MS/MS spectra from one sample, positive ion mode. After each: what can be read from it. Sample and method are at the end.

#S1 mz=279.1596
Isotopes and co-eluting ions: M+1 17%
strong (>30%): 149.0236 [C8H5O3+] 150.0272 239.1391
medium (5-30%): 57.0703 [C4H9+] 95.0856 [C7H11+] 81.0702 [C6H9+] 113.0598 [C6H9O2+] 263.2346 93.0701 [C7H9+] 69.0701 [C5H9+] 53.9591 145.8725 101.0581
-> Ion C16H23O4+, likely [M+H]+ of C16H22O4; structure open. (p = 0.96). Retention time: 9.4 min. Energy setting: 40.
Candidates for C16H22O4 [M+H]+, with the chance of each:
- Dibutyl phthalate, CCCCOC(=O)c1ccccc1C(=O)OCCCC 30%
- Diisobutyl phthalate, CC(C)COC(=O)c1ccccc1C(=O)OCC(C)C 9%
- not listed 61%

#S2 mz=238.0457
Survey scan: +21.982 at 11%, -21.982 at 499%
strong (>30%): 195.0033 [C3H9NaO6P+]
medium (5-30%): 238.0465 [precursor] 167.1550 176.9932 [C3H7NaO5P+] 210.0777 193.1347 195.0235
weak (<5%): 122.9801 126.0551 145.9987 138.1151 80.9625 160.9613 192.2255
-> [M+Na]+ of C5H14NO6P, probably glycerol-3-phosphoethanolamine, NCCOP(=O)(O)OCC(O)CO. (p = 0.71). Retention time: 9.4 min. Energy setting: 40.
Candidates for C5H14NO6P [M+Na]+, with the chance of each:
- glycerol-3-phosphoethanolamine, NCCOP(=O)(O)OCC(O)CO 71%
- not listed 29%

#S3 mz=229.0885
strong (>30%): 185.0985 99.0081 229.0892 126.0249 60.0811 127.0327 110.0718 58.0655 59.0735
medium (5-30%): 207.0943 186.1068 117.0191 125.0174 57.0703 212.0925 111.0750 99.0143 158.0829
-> Losses from the precursor: CO2 to 185.0985. Small ions: 110.0718 C5H8N3+, 99.0081 C4H3O3+, 57.0703 C4H9+. Possible markers: 110.0718 (histidine immonium). Retention time: 9.4 min. Energy setting: 40.

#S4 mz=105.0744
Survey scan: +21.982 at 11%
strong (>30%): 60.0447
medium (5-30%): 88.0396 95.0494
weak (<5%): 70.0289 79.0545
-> Ion C4H10NO2+, likely [M+H]+ of C4H9NO2; structure open. The selected precursor is its M+1 isotope peak. (p = 0.76). Retention time: 9.4 min. Energy setting: 40.

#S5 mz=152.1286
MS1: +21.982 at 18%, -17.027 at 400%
strong (>30%): 73.0650 [C4H9O+] 87.0793 89.0600 [C4H9O2+] 135.1018 [C6H15O3+]
medium (5-30%): 110.0718 86.0716 59.0492 [C3H7O+] 124.0397 90.0635 134.0609 124.0871
weak (<5%): 117.0909 [C6H13O2+] 87.0458
-> Tentatively 2-(2-Ethoxyethoxy)ethanol, CCOCCOCCO or a related isomer (C6H14O3, [M+NH4]+). (p = 0.51). Retention time: 9.5 min. Energy setting: 40.
Candidates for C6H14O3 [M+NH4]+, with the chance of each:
- 2-(2-Ethoxyethoxy)ethanol, CCOCCOCCO 46%
- not listed 54%

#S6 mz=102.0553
strong (>30%): 102.0552 [precursor] 60.0811 56.0498 [C3H6N+] 60.0446 [C2H6NO+] 74.0965 58.0655 [C3H8N+] 84.0448 [C4H6NO+]
medium (5-30%): 74.0602 [C3H8NO+] 85.0283 [C4H5O2+] 59.0607 75.8749 59.9070
-> Ion formula C4H8NO2+; adduct and structure open. (p = 1.00) The spectrum may be mixed. Retention time: 9.5 min. Energy setting: 40.

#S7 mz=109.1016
strong (>30%): 109.1015 [precursor] 67.0545 [C5H7+] 63.0485 81.0700 [C6H9+]
medium (5-30%): 68.0495 79.0544 [C6H7+] 91.0545 62.0451 92.0462
-> Ion C8H13+, likely [M+H-H2O]+ of C8H14O; structure open. This scan alone may not settle the call. (p = 0.76). Retention time: 9.5 min. Energy setting: 40.

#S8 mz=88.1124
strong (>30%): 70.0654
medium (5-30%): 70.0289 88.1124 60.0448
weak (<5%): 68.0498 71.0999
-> Ion formula C5H14N+; adduct and structure open. The spectrum may be mixed. Retention time: 9.5 min. Energy setting: 40.

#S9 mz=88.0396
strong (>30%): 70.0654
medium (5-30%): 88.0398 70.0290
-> Tentative composition C3H6NO2+. The spectrum may be mixed. Retention time: 9.5 min. Energy setting: 40.

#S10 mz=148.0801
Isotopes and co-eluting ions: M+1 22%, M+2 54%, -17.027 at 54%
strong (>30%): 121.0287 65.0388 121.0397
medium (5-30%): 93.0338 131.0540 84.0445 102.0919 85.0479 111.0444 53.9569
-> Ion formula C5H11N2O3+; adduct and structure open. The selected precursor is its M+1 isotope peak. Retention time: 9.6 min. Energy setting: 40.

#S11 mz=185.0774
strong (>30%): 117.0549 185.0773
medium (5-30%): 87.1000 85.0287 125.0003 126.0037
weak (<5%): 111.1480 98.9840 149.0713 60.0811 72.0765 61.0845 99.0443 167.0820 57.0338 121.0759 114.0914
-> Ion formula C5H15NO4P+; adduct and structure open. The selected precursor is its M+1 isotope peak. The spectrum may be mixed. Retention time: 9.6 min. Energy setting: 40.

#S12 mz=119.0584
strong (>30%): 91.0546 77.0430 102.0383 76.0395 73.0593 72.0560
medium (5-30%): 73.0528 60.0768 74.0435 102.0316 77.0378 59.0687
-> Small ions: 76.0395 C2H6NO2+, 72.0560 C2H6N3+. The spectrum may be mixed. Retention time: 9.6 min. Energy setting: 40.

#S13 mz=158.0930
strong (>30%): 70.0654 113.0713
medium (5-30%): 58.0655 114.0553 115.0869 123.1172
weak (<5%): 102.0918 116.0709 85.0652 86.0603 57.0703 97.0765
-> Losses from the precursor: CH3NO to 113.0713. Small ions: 115.0869 C5H11N2O+, 114.0553 C5H8NO2+, 113.0713 C5H9N2O+, 70.0654 C4H8N+, 58.0655 C3H8N+. Possible markers: 70.0654 (proline immonium). The spectrum may be mixed. Retention time: 9.6 min. Energy setting: 40.

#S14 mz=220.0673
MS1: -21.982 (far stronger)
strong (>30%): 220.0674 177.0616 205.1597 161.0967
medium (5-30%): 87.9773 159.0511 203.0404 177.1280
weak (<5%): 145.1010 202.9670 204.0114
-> Losses from the precursor: NH3 to 203.0404, HNCO to 177.0616. Retention time: 9.7 min. Energy setting: 40.

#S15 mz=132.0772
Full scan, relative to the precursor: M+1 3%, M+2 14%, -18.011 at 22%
strong (>30%): 90.0552 [C3H8NO2+] 132.0769 [precursor]
medium (5-30%): 91.7010
-> [M+H]+ of C4H9N3O2, probably Creatine, CN(CC(=O)O)C(=N)N. Likely class: Carboxylic acids and derivatives. This scan alone may not settle the call. (p = 0.83). Retention time: 9.7 min. Energy setting: 40.
Candidates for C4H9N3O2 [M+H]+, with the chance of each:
- Creatine, CN(CC(=O)O)C(=N)N 83%
- not listed 17%

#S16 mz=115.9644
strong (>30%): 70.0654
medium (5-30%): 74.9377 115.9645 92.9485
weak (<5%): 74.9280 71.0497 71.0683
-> Likely inorganic or metal-containing ion. This scan alone may not settle the call. (p = 0.75) The spectrum may be mixed. Retention time: 9.7 min. Energy setting: 40.

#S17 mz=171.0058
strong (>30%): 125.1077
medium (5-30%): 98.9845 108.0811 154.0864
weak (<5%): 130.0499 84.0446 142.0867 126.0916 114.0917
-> Tentative composition C3H8O6P+. The spectrum may be mixed. Retention time: 9.7 min. Energy setting: 40.

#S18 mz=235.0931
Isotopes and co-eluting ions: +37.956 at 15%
strong (>30%): 106.0502 [C3H8NO3+] 84.0446 [C4H6NO+] 60.0447 [C2H6NO+]
medium (5-30%): 130.0500 [C5H8NO3+] 235.0963 88.0397 [C3H6NO2+] 172.0607 [C7H10NO4+] 218.1106 126.0551 [C6H8NO2+] 218.0662 [C8H12NO6+] 217.0811 144.9934
weak (<5%): 179.1072 57.0702 [C4H9+] 145.9960 120.0033 217.1034 171.0764
-> [M+H]+ of C8H14N2O6, probably NC(CCC(=O)NC(CO)C(=O)O)C(=O)O. (p = 0.76). Retention time: 9.7 min. Energy setting: 40.
Candidates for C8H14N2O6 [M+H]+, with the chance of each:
- NC(CCC(=O)NC(CO)C(=O)O)C(=O)O 76%
- not listed 24%

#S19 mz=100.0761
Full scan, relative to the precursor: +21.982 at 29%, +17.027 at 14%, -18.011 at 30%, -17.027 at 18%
strong (>30%): 100.0761 [precursor]
medium (5-30%): 72.0447 [C3H6NO+]
weak (<5%): 58.0654 [C3H8N+] 55.0546 [C4H7+] 54.8918 78.0871
-> Ion C5H10NO+, likely [M+H]+ of C5H9NO; structure open. (p = 0.72). Retention time: 9.8 min. Energy setting: 40.
Candidates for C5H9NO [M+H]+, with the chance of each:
- 1-(oxiran-2-yl)azetidine, C1CN(C2CO2)C1 6%
- 4-ethylazetidin-2-one, CCC1CC(=O)N1 5%
- not listed 89%

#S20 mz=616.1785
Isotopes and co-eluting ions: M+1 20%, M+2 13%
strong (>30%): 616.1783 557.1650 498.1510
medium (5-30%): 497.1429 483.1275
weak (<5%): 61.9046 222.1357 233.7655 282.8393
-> Formula candidates: C28H30N3O13+ (score 0.41, explains 76%). Retention time: 9.8 min. Energy setting: 40.

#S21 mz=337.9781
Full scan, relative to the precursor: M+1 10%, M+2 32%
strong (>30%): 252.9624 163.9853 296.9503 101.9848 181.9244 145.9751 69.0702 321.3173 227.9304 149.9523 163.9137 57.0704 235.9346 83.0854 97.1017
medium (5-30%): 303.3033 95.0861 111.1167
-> Likely inorganic or metal-containing ion. (p = 0.65). Retention time: 9.8 min. Energy setting: 40.

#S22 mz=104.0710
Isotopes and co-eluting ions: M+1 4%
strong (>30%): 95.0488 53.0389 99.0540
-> Tentative composition C4H10NO2+. This scan alone may not settle the call. Much of the strong signal is not assigned to this ion. Retention time: 9.8 min. Energy setting: 40.

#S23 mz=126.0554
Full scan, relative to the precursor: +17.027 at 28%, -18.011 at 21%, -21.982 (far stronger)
strong (>30%): 126.0555 [precursor]
medium (5-30%): 108.0447 [C6H6NO+] 98.0606 [C5H8NO+] 80.0498 [C5H6N+]
weak (<5%): 103.8774 114.8593
-> Ion C6H8NO2+, likely [M+H]+ of C6H7NO2; structure open. (p = 0.88). Retention time: 9.8 min. Energy setting: 40.

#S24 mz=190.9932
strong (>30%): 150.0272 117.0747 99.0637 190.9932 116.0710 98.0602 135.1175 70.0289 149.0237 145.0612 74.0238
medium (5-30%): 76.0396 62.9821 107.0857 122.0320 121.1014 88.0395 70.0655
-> No confident match or formula. The spectrum may be mixed. Retention time: 9.9 min. Energy setting: 40.

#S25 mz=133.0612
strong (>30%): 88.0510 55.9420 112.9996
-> Tentative composition C4H9N2O3+. The spectrum may be mixed. Retention time: 9.9 min. Energy setting: 40.

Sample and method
Instrument: Thermo Q Exactive HF-X Orbitrap
Study design: Mice were infected intraperitoneally with Escherichia coli and serum was collected 48 hours later to study changes in microbial metabolites. Infected mice are compared with uninfected controls by non-targeted metabolomics.
Run type: pooled QC
Method: positive ion data-dependent MS/MS
This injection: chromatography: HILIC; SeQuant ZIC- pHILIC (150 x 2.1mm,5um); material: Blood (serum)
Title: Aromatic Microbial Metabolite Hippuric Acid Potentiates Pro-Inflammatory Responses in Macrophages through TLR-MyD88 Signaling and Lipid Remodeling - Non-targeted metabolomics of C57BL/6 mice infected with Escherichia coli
